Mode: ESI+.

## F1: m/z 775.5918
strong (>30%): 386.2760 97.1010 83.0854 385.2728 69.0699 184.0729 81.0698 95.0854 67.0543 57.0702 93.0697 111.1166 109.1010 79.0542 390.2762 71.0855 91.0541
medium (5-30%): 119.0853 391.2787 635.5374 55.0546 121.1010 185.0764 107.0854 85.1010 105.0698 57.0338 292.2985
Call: Fragments with one fitting formula: 121.1010 C9H13+, 119.0853 C9H11+, 111.1166 C8H15+, 109.1010 C8H13+, 107.0854 C8H11+, 105.0698 C8H9+, 97.1010 C7H13+, 95.0854 C7H11+, 93.0697 C7H9+, 91.0541 C7H7+, 85.1010 C6H13+, 83.0854 C6H11+, 81.0698 C6H9+, 79.0542 C6H7+, 71.0855 C5H11+, 69.0699 C5H9+, 67.0543 C5H7+, 57.0702 C4H9+, 57.0338 C3H5O+, 55.0546 C4H7+. The spectrum may be mixed. Retention time: 1088 s. Energy setting: 27.5.

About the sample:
Acquired on: Thermo Q Exactive Orbitrap
This injection: run type: pooled QC; method: positive mode; genotype: CHCHD10 S55L Het; chromatography: Reversed phase; Imtakt Cadenza CD-C18 (150 x 2.1mm, 3um); material: Heart
Title: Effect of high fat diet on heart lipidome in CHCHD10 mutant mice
